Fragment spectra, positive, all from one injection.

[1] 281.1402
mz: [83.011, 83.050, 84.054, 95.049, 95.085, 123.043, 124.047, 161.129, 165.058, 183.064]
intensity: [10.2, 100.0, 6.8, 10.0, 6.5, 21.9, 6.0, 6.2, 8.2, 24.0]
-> Ion C15H21O5+, likely [M+H]+ of C15H20O5; structure open. Elutes at 14.3 min.
Peak assignments: 83.011 C4H3O2+; 83.050 C5H7O+; 95.049 C6H7O+; 95.085 C7H11+; 123.043 C7H7O2+; 183.064 C9H11O4+ (loss of C6H10O)

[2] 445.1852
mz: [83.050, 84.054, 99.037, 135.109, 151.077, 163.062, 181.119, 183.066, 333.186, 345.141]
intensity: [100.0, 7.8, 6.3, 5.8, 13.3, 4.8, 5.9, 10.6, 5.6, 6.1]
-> Tentative composition C22H30NaO8+. Elutes at 14.5 min.
Peak assignments: 83.050 C5H7O+; 181.119 C9H18NaO2+; 183.066 C9H11O4+

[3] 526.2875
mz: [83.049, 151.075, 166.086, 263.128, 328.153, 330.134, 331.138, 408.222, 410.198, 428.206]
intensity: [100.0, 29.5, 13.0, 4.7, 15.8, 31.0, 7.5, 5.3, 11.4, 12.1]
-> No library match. Ranked ion formulas (unconfirmed): C27H44NO7S+ 0.42. Elutes at 14.5 min.

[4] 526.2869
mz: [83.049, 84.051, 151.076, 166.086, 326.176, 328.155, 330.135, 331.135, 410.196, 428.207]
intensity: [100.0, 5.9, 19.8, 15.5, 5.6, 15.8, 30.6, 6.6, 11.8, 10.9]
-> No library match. Ranked ion formulas (unconfirmed): C27H44NO7S+ 0.47. Elutes at 14.6 min.

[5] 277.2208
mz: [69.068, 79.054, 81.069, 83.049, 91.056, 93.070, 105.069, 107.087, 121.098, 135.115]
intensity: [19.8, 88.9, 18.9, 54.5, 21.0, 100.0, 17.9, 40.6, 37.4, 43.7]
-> Tentative composition C18H29O2+. Elutes at 14.7 min.
Peak assignments: 79.054 C6H7+; 81.069 C6H9+; 83.049 C5H7O+; 93.070 C7H9+; 105.069 C8H9+; 107.087 C8H11+

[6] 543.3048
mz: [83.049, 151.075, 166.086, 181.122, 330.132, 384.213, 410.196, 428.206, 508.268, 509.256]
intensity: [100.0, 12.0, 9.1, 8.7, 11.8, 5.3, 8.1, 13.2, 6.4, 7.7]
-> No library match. Ranked ion formulas (unconfirmed): C25H43N4O9+ 0.30; C26H47N4O4S2+ 0.08. Elutes at 14.7 min.

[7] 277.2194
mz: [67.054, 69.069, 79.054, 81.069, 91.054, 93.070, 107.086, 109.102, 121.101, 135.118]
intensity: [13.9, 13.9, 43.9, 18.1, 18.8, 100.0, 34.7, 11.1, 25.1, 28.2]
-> Likely the lipid FA 18:3;O (C18H30O3, [M+H-H2O]+). Elutes at 14.7 min.
Peak assignments: 67.054 C5H7+; 69.069 C5H9+; 79.054 C6H7+; 81.069 C6H9+; 91.054 C7H7+; 93.070 C7H9+; 107.086 C8H11+; 109.102 C8H13+; 121.101 C9H13+; 135.118 C10H15+

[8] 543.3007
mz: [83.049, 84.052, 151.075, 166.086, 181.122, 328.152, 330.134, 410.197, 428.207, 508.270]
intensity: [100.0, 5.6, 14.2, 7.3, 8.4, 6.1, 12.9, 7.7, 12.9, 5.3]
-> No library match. Ranked ion formulas (unconfirmed): C32H39N4O4+ 0.19. Elutes at 14.7 min.

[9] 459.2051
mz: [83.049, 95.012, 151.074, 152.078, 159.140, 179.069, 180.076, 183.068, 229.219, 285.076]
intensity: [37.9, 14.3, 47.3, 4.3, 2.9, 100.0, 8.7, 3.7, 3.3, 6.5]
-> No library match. Ranked ion formulas (unconfirmed): C26H27N4O4+ 0.08. Elutes at 14.8 min.

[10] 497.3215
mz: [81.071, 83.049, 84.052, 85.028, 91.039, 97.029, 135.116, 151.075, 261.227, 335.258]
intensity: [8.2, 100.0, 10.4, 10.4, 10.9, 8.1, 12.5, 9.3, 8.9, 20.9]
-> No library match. No confident formula. Low-mass fragments fit 81.071 C6H9+. Elutes at 14.9 min.

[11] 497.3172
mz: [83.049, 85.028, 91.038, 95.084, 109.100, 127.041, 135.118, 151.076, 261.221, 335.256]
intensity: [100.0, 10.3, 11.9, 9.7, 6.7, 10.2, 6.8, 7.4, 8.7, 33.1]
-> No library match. Ranked ion formulas (unconfirmed): C26H46N2O5P+ 0.20. Low-mass fragments fit 91.038 C3H7O3+. Elutes at 14.9 min.

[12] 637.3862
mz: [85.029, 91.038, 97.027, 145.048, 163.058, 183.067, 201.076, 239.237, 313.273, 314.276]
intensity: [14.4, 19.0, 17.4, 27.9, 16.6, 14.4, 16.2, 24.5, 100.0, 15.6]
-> Tentative composition C31H57O13+. Elutes at 14.9 min.
Peak assignments: 85.029 C4H5O2+; 91.038 C3H7O3+; 97.027 C5H5O2+; 145.048 C6H9O4+; 201.076 C9H13O5+; 239.237 C16H31O+; 313.273 C19H37O3+

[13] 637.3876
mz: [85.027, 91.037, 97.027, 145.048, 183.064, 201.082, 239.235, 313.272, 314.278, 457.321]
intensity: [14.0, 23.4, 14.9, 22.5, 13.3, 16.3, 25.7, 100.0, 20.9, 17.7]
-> Tentative composition C31H57O13+. Elutes at 14.9 min.
Peak assignments: 85.027 C4H5O2+; 91.037 C3H7O3+; 97.027 C5H5O2+; 145.048 C6H9O4+; 183.064 C9H11O4+; 239.235 C16H31O+; 313.272 C19H37O3+

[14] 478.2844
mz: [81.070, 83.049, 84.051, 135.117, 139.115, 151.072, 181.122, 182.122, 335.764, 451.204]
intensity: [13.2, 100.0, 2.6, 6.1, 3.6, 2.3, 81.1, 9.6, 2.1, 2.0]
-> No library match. No confident formula. Low-mass fragments fit 135.117 C10H15+, 81.070 C6H9+. Elutes at 15.6 min.

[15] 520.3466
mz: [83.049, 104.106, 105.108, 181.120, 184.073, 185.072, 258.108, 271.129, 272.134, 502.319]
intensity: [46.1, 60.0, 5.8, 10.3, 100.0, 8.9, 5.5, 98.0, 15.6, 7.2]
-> Tentative composition C26H51NO7P+. Likely class: Glycerophospholipids. Elutes at 15.7 min.
Peak assignments: 83.049 C5H7O+; 104.106 C5H14NO+; 181.120 C11H17O2+; 184.073 C5H15NO4P+; 258.108 C8H21NO6P+; 271.129 C10H24O6P+

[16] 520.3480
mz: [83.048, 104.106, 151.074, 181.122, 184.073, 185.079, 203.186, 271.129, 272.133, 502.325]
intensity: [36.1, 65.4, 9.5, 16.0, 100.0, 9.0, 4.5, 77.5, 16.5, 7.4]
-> Ion C26H51NO7P+, likely [M+H]+ of C26H50NO7P; structure open. Likely class: Glycerophospholipids. A better scan would help confirm this. Elutes at 15.7 min.
Peak assignments: 83.048 C5H7O+; 104.106 C5H14NO+; 151.074 C9H11O2+; 181.122 C11H17O2+; 184.073 C5H15NO4P+; 271.129 C10H24O6P+; 502.325 C26H49NO6P+ (loss of H2O)

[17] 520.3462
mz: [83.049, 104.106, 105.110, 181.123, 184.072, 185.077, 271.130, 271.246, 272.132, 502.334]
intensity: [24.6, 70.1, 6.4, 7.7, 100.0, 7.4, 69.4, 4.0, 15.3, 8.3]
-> Ion C26H51NO7P+, likely [M+H]+ of C26H50NO7P; structure open. Likely class: Glycerophospholipids. Elutes at 15.7 min.
Peak assignments: 83.049 C5H7O+; 104.106 C5H14NO+; 181.123 C11H17O2+; 184.072 C5H15NO4P+

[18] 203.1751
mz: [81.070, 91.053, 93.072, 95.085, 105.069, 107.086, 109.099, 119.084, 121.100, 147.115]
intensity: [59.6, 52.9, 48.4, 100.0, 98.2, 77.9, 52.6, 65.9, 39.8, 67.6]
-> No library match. Ranked ion formulas (unconfirmed): C10H23N2O2+ 0.26. Elutes at 15.7 min.

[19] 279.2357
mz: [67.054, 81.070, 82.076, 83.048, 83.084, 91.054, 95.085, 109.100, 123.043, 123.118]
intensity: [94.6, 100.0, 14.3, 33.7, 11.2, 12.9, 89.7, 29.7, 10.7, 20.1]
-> Likely the lipid FA 18:3 (C18H30O2, [M+H]+). Elutes at 15.7 min.
Peak assignments: 67.054 C5H7+; 81.070 C6H9+; 83.048 C5H7O+; 83.084 C6H11+; 91.054 C7H7+; 95.085 C7H11+; 109.100 C8H13+; 123.043 C7H7O2+; 123.118 C9H15+

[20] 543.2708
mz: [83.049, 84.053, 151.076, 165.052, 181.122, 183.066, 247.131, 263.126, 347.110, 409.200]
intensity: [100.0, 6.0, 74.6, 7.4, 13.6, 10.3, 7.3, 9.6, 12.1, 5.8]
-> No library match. Ranked ion formulas (unconfirmed): C27H40N2NaO8+ 0.13. Elutes at 15.8 min.

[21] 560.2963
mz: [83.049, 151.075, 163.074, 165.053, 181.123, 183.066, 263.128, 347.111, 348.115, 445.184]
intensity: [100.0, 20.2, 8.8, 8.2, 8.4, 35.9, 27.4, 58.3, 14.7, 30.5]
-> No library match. Ranked ion formulas (unconfirmed): C29H42N3O8+ 0.09. Elutes at 15.8 min.

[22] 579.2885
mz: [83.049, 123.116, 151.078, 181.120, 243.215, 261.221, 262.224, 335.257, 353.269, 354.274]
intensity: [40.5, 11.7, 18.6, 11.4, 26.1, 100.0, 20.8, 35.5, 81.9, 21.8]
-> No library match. No confident formula. Elutes at 16.1 min.

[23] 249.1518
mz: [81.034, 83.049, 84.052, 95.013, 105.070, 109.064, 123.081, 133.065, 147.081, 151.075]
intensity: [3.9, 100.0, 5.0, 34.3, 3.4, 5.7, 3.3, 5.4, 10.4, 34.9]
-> Ion C15H21O3+, likely [M+H]+ of C15H20O3; structure open. Elutes at 16.1 min.
Peak assignments: 83.049 C5H7O+; 95.013 C5H3O2+; 109.064 C7H9O+; 133.065 C9H9O+; 147.081 C10H11O+; 151.075 C9H11O2+ (loss of C6H10O)
Candidates for C15H20O3 [M+H]+, with the chance of each: Dehydrongaione, CC(C)=CC(=O)CC1(C)CCC(c2ccoc2)O1, p=0.15; 1-(furan-3-yl)-4,8-dimethylnon-7-ene-1,6-dione, CC(C)=CC(=O)CC(C)CCC(=O)c1ccoc1, p=0.15; CC(C)=CC(=O)C1C(C)CCC1(O)c1ccoc1, p=0.05; other, p=0.65

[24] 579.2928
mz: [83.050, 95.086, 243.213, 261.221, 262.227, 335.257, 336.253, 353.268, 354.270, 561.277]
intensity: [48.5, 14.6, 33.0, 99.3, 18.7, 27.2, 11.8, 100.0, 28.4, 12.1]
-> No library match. No confident formula. Mass differences fit H2O to 561.277. Low-mass fragments fit 95.086 C7H11+. Elutes at 16.1 min.

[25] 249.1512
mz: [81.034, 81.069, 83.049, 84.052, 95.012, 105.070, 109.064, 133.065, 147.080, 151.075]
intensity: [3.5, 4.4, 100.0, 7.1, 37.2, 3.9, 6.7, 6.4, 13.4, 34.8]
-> Ion C15H21O3+, likely [M+H]+ of C15H20O3; structure open. Elutes at 16.1 min.
Peak assignments: 81.069 C6H9+; 83.049 C5H7O+; 95.012 C5H3O2+; 109.064 C7H9O+; 133.065 C9H9O+; 147.080 C10H11O+; 151.075 C9H11O2+ (loss of C6H10O)
Candidates for C15H20O3 [M+H]+, with the chance of each: Dehydrongaione, CC(C)=CC(=O)CC1(C)CCC(c2ccoc2)O1, p=0.15; 1-(furan-3-yl)-4,8-dimethylnon-7-ene-1,6-dione, CC(C)=CC(=O)CC(C)CCC(=O)c1ccoc1, p=0.15; CC(C)=CC(=O)C1C(C)CCC1(O)c1ccoc1, p=0.05; other, p=0.65

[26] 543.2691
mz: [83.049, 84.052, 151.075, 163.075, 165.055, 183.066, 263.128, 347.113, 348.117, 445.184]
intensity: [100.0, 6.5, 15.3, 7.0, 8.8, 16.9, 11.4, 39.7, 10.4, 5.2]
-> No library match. Ranked ion formulas (unconfirmed): C27H40N2NaO8+ 0.10. Elutes at 16.2 min.

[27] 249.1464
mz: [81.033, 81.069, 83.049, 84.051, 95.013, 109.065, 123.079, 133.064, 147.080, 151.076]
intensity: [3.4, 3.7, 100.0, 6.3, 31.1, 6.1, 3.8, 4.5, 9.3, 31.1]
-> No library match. Ranked ion formulas (unconfirmed): C10H21N2O5+ 0.19. Low-mass fragments fit 95.013 C5H3O2+. Elutes at 16.3 min.

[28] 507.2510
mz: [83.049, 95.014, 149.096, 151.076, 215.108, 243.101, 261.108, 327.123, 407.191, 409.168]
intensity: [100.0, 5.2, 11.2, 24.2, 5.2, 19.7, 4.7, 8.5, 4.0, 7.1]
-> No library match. Ranked ion formulas (unconfirmed): C29H35N2O6+ 0.09. Elutes at 16.4 min.

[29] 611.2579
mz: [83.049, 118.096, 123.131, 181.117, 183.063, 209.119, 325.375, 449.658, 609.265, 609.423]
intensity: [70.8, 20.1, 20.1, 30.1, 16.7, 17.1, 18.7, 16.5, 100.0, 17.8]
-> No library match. No confident formula. Low-mass fragments fit 118.096 C4H12N3O+. Elutes at 16.4 min.

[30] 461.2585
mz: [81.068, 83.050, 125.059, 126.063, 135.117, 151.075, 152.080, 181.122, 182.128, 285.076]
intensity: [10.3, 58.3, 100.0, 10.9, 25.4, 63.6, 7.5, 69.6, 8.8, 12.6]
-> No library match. Ranked ion formulas (unconfirmed): C27H33N4O3+ 0.11. Low-mass fragments fit 135.117 C10H15+. Elutes at 16.5 min.

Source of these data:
Listed for the study as a whole: Myoporeae, Eremophila, Bontia daphnoides, Myoporum
Mass spectrometer: micrOTOF-Q II
Material: leaf extract
Data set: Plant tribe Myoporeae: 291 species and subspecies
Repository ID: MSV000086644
